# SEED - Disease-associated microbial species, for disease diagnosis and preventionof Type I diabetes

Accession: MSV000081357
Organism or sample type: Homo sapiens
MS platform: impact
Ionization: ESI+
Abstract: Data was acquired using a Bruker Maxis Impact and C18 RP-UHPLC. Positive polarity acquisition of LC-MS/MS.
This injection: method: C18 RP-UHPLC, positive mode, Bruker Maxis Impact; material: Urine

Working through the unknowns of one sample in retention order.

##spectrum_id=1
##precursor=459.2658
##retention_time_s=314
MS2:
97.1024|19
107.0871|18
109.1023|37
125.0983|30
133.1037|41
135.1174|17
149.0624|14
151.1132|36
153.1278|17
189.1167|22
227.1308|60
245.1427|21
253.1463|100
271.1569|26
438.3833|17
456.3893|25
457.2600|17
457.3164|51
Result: By mass alone: 151.1132 C10H15O+, 135.1174 C10H15+, 109.1023 C8H13+, 97.1024 C7H13+.

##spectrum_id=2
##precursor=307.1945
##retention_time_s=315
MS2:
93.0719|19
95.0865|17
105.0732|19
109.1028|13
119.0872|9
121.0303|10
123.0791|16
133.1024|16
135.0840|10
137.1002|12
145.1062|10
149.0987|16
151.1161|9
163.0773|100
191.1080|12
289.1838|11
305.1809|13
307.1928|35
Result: Precursor loses H2O to 289.1838. By mass alone: 133.1024 C10H13+, 95.0865 C7H11+.

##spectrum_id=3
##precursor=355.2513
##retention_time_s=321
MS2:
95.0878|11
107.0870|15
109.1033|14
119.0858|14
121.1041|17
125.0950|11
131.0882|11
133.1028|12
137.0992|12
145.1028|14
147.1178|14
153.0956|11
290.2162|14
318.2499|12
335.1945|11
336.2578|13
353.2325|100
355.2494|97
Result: Ion formula probably C20H35O5+. A better scan would help confirm this.

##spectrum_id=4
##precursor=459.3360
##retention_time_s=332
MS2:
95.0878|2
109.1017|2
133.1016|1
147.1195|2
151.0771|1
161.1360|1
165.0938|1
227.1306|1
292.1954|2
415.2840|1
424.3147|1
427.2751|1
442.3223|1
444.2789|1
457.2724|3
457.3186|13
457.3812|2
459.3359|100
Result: By mass alone: 133.1016 C10H13+, 109.1017 C8H13+.

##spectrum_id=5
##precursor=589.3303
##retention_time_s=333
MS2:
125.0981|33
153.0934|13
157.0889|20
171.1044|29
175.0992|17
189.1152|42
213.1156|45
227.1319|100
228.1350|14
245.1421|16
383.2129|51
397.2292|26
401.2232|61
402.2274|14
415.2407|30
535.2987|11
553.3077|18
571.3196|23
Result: Precursor loses H2O to 571.3196, 2 H2O to 553.3077, 3 H2O to 535.2987. Tentative formulas, best first: C35H45N2O6+ 0.11.

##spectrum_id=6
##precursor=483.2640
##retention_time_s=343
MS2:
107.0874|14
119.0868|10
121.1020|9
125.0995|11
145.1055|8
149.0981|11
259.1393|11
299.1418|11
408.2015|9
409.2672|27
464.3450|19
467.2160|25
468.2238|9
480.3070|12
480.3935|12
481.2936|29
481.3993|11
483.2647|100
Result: By mass alone: 121.1020 C9H13+, 119.0868 C9H11+.

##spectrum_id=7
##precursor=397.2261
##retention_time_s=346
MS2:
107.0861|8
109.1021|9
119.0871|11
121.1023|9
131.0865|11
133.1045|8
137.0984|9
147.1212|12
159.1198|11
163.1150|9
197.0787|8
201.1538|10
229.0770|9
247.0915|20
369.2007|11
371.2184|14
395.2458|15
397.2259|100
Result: By mass alone: 131.0865 C10H11+, 121.1023 C9H13+, 109.1021 C8H13+, 107.0861 C8H11+.

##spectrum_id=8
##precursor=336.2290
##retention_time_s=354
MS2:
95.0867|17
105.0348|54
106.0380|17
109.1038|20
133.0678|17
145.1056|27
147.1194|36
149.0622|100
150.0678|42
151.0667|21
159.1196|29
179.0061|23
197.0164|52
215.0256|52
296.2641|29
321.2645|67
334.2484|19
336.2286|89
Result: By mass alone: 95.0867 C7H11+.

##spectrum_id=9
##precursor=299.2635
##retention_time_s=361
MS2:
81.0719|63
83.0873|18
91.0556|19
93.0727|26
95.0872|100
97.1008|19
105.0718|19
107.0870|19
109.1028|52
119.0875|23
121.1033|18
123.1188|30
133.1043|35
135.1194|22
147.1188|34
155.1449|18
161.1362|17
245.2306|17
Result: Precursor loses 3 H2O to 245.2306. By mass alone: 97.1008 C7H13+, 91.0556 C7H7+. Possible markers: 91.0556 (benzyl or tropylium).

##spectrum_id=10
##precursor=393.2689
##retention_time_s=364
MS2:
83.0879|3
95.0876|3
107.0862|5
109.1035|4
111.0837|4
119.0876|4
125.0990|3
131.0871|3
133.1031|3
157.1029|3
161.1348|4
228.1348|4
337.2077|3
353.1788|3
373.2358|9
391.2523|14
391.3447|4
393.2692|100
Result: Ion formula probably C20H41O5S+.

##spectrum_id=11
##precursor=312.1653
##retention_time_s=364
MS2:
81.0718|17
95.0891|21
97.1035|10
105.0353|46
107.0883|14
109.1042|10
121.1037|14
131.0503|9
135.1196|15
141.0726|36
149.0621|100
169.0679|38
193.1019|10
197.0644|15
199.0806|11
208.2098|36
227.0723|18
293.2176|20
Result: Unknown.

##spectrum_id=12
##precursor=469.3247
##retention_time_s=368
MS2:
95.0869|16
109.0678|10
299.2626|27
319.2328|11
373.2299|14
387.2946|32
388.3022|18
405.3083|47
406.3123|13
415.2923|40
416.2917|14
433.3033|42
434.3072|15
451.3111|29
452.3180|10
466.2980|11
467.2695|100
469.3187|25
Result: Precursor loses 2 H2O to 433.3033, 3 H2O to 415.2923, CH2O2 + H2O to 405.3083. By mass alone: 95.0869 C7H11+.

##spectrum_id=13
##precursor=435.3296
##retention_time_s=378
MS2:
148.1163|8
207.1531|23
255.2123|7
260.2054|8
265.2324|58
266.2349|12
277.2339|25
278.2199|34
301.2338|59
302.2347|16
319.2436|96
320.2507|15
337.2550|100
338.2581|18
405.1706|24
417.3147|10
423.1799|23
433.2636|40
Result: Not annotated.

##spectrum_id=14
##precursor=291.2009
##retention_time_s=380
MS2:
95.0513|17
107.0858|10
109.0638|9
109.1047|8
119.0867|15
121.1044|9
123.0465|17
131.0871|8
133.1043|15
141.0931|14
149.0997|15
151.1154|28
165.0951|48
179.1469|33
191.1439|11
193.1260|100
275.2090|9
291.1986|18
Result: Not annotated.

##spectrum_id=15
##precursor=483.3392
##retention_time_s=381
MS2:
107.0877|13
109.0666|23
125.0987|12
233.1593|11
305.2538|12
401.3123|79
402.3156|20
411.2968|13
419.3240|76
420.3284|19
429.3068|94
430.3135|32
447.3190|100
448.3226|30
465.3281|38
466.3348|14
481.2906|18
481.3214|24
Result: Precursor loses H2O to 465.3281, 2 H2O to 447.3190, 3 H2O to 429.3068, CH2O2 + H2O to 419.3240.

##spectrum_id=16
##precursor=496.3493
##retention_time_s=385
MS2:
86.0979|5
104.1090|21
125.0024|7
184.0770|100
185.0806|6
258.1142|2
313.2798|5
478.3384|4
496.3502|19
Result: By mass alone: 86.0979 C5H12N+. Tentative formulas, best first: C28H50NO4S+ 0.08.

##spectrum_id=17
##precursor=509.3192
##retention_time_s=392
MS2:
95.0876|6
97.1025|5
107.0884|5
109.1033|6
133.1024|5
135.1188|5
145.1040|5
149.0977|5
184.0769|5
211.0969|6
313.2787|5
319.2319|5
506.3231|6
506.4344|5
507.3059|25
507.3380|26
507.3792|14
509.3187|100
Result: By mass alone: 133.1024 C10H13+, 97.1025 C7H13+.

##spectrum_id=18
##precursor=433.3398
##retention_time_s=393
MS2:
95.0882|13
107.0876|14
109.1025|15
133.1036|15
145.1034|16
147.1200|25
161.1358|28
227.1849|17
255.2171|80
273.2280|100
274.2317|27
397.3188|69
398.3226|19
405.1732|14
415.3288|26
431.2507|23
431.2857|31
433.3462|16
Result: Ion formula probably C24H46N2NaO3+. This ion alone may not settle the call.

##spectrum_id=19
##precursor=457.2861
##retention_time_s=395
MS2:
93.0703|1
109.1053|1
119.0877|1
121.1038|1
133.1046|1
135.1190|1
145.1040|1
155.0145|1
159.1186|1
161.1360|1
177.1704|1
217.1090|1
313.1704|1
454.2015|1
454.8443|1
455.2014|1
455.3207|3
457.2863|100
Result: By mass alone: 93.0703 C7H9+.

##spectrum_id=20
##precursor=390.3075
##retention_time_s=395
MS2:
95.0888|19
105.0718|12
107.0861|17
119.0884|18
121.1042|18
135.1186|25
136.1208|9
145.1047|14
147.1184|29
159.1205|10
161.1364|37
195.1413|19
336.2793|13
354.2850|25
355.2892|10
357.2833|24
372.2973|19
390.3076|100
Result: Precursor loses H2O to 372.2973, 2 H2O to 354.2850. By mass alone: 147.1184 C11H15+, 107.0861 C8H11+.

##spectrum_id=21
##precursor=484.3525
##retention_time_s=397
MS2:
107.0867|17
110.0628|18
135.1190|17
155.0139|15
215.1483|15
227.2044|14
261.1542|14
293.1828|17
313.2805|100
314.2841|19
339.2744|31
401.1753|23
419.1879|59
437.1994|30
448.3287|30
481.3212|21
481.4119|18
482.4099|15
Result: By mass alone: 107.0867 C8H11+.

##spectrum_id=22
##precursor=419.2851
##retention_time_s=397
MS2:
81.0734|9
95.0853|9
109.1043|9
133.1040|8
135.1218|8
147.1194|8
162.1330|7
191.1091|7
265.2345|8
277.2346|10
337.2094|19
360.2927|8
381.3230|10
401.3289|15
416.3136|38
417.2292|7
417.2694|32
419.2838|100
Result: By mass alone: 95.0853 C7H11+.

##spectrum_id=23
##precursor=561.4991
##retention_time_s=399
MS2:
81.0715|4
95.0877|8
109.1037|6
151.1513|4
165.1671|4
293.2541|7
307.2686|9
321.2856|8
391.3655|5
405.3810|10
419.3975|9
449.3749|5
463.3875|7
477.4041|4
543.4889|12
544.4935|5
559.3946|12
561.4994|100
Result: Precursor loses H2O to 543.4889.

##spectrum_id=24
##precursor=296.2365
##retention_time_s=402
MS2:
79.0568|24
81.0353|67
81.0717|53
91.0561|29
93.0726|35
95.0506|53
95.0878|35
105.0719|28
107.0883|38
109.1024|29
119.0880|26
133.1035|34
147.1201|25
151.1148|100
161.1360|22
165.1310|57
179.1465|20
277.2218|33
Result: By mass alone: 109.1024 C8H13+, 95.0506 C6H7O+.

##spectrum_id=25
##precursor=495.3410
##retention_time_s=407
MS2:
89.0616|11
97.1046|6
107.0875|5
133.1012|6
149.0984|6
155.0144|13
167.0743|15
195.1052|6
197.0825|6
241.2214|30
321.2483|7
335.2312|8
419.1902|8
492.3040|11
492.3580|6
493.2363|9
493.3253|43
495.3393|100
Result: By mass alone: 133.1012 C10H13+.
